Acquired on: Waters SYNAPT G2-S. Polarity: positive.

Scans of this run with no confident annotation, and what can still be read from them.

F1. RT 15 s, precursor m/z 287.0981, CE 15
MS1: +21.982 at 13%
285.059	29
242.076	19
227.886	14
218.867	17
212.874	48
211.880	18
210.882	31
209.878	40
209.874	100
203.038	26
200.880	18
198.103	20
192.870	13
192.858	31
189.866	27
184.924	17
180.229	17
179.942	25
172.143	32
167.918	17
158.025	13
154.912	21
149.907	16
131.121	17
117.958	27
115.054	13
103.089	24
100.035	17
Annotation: Mass differences fit CH3NO to 242.076. Low-mass fragments fit 115.054 C9H7+. No formula scored well. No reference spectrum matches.

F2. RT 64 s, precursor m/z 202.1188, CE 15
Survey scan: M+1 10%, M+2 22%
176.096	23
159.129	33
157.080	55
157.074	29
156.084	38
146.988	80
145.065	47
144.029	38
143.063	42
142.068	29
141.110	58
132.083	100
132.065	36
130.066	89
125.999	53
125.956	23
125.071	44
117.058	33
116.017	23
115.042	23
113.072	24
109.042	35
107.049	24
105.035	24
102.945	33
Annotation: Low-mass fragments fit 132.065 C5H10NO3+, 113.072 C5H9N2O+. No formula scored well. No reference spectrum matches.

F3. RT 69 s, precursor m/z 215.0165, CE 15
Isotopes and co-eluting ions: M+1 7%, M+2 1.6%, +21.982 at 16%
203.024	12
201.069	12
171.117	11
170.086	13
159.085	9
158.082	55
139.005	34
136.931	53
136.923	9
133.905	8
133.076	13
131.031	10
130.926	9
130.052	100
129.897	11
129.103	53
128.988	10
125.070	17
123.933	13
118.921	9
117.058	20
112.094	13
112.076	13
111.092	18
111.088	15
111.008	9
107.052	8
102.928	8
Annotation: No formula scored well. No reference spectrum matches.

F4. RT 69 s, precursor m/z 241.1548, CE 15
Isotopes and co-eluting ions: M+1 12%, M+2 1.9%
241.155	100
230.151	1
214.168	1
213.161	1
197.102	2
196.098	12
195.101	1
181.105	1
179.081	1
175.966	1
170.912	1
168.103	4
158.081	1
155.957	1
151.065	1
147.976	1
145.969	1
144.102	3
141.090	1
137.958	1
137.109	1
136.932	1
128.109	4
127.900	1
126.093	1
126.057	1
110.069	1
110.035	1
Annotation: Mass differences fit C2H7N to 196.098. Tentative composition C12H21N2O3+. A better scan would help confirm this.

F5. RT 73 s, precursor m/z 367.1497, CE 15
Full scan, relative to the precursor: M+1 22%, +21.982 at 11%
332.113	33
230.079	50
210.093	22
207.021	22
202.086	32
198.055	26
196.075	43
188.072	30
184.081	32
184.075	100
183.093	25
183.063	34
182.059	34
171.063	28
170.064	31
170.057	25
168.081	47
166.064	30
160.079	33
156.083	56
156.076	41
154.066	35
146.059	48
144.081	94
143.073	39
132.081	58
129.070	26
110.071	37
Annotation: Mass differences fit H2O + NH3 to 332.113. Low-mass fragments fit 144.081 C10H10N+, 132.081 C9H10N+, 129.070 C10H9+. No formula scored well. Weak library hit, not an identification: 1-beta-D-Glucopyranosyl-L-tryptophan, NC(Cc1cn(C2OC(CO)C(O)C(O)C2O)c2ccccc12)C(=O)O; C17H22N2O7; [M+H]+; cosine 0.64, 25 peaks.

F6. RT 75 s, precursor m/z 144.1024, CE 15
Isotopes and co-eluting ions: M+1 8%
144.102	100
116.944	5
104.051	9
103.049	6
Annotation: Tentative composition C7H14NO2+. A better scan would help confirm this.

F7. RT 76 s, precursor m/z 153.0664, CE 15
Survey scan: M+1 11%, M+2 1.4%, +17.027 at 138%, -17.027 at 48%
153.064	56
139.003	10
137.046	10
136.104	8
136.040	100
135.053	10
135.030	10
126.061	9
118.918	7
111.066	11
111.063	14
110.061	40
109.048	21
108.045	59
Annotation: Mass differences fit NH3 to 136.040, HNCO to 110.061, CH3NO to 108.045. Candidate ion formulas, none certain: C7H9N2O2+, score 0.93. If right, neutral C7H8N2O2, [M+H]+. Under C7H9N2O2+: assigned ions: 136.040 C7H6NO2+, 110.061 C6H8NO+, 108.045 C6H6NO+. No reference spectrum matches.

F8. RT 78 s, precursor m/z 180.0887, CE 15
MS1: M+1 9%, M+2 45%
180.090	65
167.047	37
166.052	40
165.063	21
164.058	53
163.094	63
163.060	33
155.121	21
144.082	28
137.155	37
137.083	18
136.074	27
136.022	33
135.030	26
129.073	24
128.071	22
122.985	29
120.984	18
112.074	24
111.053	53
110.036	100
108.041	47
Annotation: Mass differences fit HNCO to 137.083, C2H7N to 135.030. No formula scored well. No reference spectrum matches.

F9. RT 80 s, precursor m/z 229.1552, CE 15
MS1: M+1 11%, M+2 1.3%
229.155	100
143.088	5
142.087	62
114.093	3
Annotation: [M]+ of C11H21N2O3; best candidate, uncertain: Tmap, CC(C(=O)N1CCCC1C(=O)[O-])[N+](C)(C)C.
Structure candidates, most likely first: 0.64 Tmap, CC(C(=O)N1CCCC1C(=O)[O-])[N+](C)(C)C as [M]+ | 0.03 C[N+](C)(C)CCC(=O)N1CCCC1C(=O)O as [M]+ (in silico) | 0.33 not listed

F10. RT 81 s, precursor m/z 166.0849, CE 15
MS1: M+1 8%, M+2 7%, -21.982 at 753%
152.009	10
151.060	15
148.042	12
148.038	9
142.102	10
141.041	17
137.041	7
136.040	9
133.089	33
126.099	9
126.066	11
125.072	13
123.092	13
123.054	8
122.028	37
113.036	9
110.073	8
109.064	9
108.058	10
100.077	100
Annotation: Composition C9H12NO2+; not identified further. A better scan would help confirm this. Some main peaks are unassigned, so the spectrum may be mixed.

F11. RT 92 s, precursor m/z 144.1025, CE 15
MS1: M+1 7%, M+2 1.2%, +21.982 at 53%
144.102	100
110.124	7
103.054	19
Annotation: Tentative composition C7H14NO2+. A better scan would help confirm this.

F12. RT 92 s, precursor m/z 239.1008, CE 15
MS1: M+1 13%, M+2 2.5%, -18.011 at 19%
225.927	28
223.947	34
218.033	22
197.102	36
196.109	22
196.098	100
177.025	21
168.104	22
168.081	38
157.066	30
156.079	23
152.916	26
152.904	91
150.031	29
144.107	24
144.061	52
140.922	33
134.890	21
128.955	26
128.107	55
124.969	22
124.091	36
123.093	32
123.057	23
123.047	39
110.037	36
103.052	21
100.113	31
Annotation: Tentative composition C11H15N2O4+. Another ion of the same compound would help confirm this. Some main peaks are unassigned, so the spectrum may be mixed.

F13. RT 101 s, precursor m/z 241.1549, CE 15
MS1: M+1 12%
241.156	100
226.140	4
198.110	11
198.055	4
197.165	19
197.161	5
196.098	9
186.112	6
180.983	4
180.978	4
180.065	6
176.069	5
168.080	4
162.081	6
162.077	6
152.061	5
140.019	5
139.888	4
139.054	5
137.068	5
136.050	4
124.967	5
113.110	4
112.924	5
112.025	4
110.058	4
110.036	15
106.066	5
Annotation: Mass differences fit CO2 to 197.165, C2H7N to 196.098. Tentative composition C12H21N2O3+. The call may need more than this one scan.

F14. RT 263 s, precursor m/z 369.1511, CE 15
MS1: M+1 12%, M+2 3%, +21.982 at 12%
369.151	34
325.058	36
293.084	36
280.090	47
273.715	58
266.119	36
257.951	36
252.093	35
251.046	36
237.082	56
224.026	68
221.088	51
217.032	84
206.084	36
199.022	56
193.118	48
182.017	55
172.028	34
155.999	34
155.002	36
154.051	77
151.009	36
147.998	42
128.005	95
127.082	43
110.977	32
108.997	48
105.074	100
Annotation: Mass differences fit C6H8O6 to 193.118. Tentative composition C16H26NaO8+. A better scan would help confirm this. Some main peaks are unassigned, so the spectrum may be mixed.

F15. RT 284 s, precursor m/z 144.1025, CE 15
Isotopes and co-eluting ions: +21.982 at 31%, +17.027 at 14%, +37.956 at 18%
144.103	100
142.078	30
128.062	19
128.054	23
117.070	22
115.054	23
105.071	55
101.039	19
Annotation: Composition C7H14NO2+; not identified further. A better scan would help confirm this. Some main peaks are unassigned, so the spectrum may be mixed.

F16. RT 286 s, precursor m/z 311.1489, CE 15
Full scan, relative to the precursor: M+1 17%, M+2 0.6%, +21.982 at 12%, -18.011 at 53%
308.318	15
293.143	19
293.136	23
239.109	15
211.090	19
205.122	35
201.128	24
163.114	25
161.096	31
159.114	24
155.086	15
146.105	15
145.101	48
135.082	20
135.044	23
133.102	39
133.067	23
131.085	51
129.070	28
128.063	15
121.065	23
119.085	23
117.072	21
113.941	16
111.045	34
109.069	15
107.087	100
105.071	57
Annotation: Mass differences fit C6H12O6 to 131.085. C16H23O6+; most likely C16H22O6 as [M+H]+. No structure assigned.
Structure candidates for C16H22O6 [M+H]+, most likely first: 0.07 CC1CCC2C(C3CO3)C(=O)OC3OC4(C)CCC1C32OO4 | 0.06 CC1=C(C(=O)O)OC2OC3(C)CCC4C(C)CCC1C24OO3 | 0.87 not listed

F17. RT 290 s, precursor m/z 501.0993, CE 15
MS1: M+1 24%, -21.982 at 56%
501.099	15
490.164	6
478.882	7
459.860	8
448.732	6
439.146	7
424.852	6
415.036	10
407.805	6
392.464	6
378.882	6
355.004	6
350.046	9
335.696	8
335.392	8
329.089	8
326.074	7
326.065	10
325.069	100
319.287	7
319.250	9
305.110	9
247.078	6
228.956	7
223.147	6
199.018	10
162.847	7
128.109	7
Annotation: Mass differences fit C6H8O6 to 325.069. Main product ions: 355.004 C15H8NaO9+, 329.089 C14H17O9+. Tentative composition C22H22NaO12+.

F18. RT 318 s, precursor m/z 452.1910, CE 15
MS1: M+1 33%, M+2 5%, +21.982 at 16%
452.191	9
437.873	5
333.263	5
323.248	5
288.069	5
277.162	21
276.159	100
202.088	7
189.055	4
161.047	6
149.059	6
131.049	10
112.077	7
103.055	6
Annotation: Mass differences fit C6H8O6 to 276.159. C22H30NO9+; most likely C22H29NO9 as [M+H]+. No structure assigned. Likely class: Organooxygen compounds. A better scan would help confirm this.

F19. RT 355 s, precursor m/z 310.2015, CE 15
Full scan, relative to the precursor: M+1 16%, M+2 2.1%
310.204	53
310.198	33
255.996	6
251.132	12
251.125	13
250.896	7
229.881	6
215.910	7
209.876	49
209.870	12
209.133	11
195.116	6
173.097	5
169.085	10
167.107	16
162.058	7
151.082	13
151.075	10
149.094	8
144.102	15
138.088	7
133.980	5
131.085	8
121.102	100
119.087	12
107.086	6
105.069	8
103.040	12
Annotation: Tentative composition C17H28NO4+.
